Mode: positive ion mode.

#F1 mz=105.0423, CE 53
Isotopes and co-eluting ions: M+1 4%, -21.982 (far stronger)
{64.0160, 999} (C2H3NNa+)|{92.0011, 264}|{64.9071, 240}
Annotation: Ion formula probably C4H6N2Na+. RT = 29.9 min

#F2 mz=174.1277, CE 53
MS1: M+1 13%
{174.1280, 999} (precursor)|{87.0999, 320}|{144.0817, 275} (C10H10N+)|{118.0646, 271} (C8H8N+)|{88.0070, 180}
Annotation: Ion formula C12H16N+; adduct and structure open. RT = 29.9 min.
Candidates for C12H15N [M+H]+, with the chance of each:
  3-ethenyl-2-methylidene-4-(2-methylprop-1-enyl)-1H-pyridine, C=CC1=C(C=C(C)C)C=CNC1=C, p=0.07
  2,5,7-trimethyl-6,7-dihydroquinoline, CC1=c2ccc(C)nc2=CC(C)C1, p=0.05
  something else, p=0.88

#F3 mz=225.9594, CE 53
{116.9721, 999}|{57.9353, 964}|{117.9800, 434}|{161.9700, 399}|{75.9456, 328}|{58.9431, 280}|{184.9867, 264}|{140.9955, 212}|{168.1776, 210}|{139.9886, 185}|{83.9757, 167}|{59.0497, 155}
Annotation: Likely inorganic or metal-containing ion. RT = 29.9 min

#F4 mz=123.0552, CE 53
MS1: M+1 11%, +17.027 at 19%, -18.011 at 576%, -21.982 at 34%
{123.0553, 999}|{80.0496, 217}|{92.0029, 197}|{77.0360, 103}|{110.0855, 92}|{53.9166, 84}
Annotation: Ion C6H7N2O+, likely [M+H]+ of C6H6N2O; structure open. RT = 30.1 min

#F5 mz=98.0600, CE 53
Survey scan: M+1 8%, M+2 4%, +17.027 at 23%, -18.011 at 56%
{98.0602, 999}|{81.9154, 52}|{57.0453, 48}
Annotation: Ion formula probably C5H8NO+. This scan alone may not settle the call. RT = 30.2 min

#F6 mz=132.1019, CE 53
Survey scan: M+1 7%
{86.0965, 999} (C5H12N+)|{90.0551, 100} (C3H8NO2+)|{69.0701, 92} (C5H9+)|{132.1016, 90} (precursor)|{107.8711, 70}|{54.0224, 60}
Annotation: [M+H]+ of C6H13NO2; a weak lead is Leucine, CC(C)CC(N)C(=O)O or something close to it. RT = 30.2 min.
Candidates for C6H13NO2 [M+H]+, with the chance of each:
  Leucine, CC(C)CC(N)C(=O)O, p=0.39
  Isoleucine, CCC(C)C(N)C(=O)O, p=0.10
  something else, p=0.51

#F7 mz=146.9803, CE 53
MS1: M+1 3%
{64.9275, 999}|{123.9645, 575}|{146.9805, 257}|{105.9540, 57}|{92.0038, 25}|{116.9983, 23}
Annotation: Likely inorganic or metal-containing ion. RT = 30.1 min

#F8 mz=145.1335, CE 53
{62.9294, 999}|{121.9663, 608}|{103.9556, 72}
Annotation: Ion formula C7H17N2O+; adduct and structure open. Another ion of the same compound would help confirm this. Much of the strong signal is not assigned to this ion. The spectrum may be mixed. RT = 30.0 min

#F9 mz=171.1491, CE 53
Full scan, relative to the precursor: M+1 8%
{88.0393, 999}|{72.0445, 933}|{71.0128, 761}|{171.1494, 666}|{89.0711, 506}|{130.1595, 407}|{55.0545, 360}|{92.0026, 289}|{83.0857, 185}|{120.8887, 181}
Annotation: Ion formula C9H19N2O+; adduct and structure open. This scan alone may not settle the call. RT = 29.9 min

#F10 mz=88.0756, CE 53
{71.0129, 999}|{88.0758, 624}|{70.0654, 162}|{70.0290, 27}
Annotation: Ion formula probably C4H10NO+. This scan alone may not settle the call. The spectrum may be mixed. RT = 30.0 min

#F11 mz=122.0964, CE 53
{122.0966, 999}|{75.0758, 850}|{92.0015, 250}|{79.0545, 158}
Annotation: Ion formula probably C8H12N+. The spectrum may be mixed. RT = 29.9 min

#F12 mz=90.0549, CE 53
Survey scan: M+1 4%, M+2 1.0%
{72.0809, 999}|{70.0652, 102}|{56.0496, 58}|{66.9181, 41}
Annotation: Ion formula C3H8NO2+; adduct and structure open. Much of the strong signal is not assigned to this ion. RT = 29.9 min

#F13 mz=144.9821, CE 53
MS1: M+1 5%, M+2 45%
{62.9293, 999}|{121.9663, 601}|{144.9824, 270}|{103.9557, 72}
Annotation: Likely inorganic or metal-containing ion. RT = 30.0 min

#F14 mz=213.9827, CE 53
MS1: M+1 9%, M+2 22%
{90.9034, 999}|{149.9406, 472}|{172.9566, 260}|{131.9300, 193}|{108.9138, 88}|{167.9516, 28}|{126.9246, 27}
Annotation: Likely inorganic or metal-containing ion. RT = 30.0 min

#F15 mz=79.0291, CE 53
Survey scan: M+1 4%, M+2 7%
{52.0187, 999} (C3H2N+)|{79.0292, 110} (precursor)|{55.6553, 69}|{53.7963, 67}
Annotation: Ion C4H3N2+, likely [M+H]+ of C4H2N2; structure open. This scan alone may not settle the call. RT = 30.0 min

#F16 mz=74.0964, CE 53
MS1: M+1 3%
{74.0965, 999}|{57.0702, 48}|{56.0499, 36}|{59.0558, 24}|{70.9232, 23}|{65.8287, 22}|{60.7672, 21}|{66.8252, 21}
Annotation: Ion formula C4H12N+; adduct and structure open. RT = 30.1 min

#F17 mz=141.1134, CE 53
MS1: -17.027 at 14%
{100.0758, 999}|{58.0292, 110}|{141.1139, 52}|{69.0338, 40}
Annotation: Ion formula probably C6H13N4+. This scan alone may not settle the call. RT = 29.9 min

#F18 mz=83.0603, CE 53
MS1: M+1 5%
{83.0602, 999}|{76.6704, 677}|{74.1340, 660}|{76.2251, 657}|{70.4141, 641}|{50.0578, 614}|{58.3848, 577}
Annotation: Ion formula C4H7N2+; adduct and structure open. This scan alone may not settle the call. Much of the strong signal is not assigned to this ion. RT = 30.1 min

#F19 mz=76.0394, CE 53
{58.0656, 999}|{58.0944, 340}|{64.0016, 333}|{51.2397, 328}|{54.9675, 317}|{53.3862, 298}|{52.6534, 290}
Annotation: Ion formula probably C2H6NO2+. Much of the strong signal is not assigned to this ion. RT = 30.2 min

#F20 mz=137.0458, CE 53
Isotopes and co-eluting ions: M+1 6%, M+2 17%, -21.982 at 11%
{137.0460, 999} (precursor)|{110.0349, 195} (C4H4N3O+)|{119.0352, 156} (C5H3N4+)|{55.0295, 118} (C2H3N2+)
Annotation: [M+H]+ of C5H4N4O; a weak lead is Allopurinol, Oc1ncnc2n[nH]cc12 or something close to it. RT = 30.2 min.
Candidates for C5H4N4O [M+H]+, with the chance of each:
  Allopurinol, Oc1ncnc2n[nH]cc12, p=0.48
  something else, p=0.52

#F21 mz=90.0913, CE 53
{72.0809, 999} (C4H10N+)|{90.0914, 499} (precursor)|{70.0653, 91}|{56.0497, 44} (C3H6N+)|{67.9448, 34}
Annotation: Likely Dimethylethanolamine, CN(C)CCO (C4H11NO, [M+H]+). The spectrum may be mixed. RT = 30.0 min.
Candidates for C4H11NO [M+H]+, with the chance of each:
  Dimethylethanolamine, CN(C)CCO, p=0.77
  something else, p=0.23

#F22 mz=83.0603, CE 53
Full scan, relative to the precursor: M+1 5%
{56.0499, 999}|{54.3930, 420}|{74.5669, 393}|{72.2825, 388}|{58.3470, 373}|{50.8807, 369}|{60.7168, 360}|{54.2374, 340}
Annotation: Ion formula C4H7N2+; adduct and structure open. This scan alone may not settle the call. Much of the strong signal is not assigned to this ion. RT = 30.2 min

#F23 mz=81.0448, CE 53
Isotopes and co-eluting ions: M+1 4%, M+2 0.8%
{54.0343, 999} (C3H4N+)|{81.0448, 547} (precursor)|{53.9979, 470}
Annotation: Ion C4H5N2+, likely [M+H]+ of C4H4N2; structure open. This scan alone may not settle the call. RT = 30.1 min.
Candidates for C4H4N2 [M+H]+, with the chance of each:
  Pyrimidine, c1cncnc1, p=0.30
  Pyrazine, c1cnccn1, p=0.15
  Succinonitrile, N#CCCC#N, p=0.09
  Pyridazine, c1ccnnc1, p=0.07
  cyclobut-3-ene-1,2-diimine, N=c1ccc1=N, p=0.05
  something else, p=0.34

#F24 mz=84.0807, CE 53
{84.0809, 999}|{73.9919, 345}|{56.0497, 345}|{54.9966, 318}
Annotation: Ion C5H10N+, likely [M+H]+ of C5H9N; structure open. The spectrum may be mixed. RT = 30.2 min

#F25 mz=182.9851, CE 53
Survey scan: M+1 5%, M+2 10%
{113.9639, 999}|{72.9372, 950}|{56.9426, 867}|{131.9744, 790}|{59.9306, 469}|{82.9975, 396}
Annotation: Likely inorganic or metal-containing ion. RT = 30.1 min

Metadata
Mass spectrometer: Thermo Q Exactive Orbitrap
Run type: pooled QC
Run details: material: Duodenum; chromatography: HILIC; Merck SeQuant ZIC-HILIC (150 x 2.1 mm, 5 µm)
Project: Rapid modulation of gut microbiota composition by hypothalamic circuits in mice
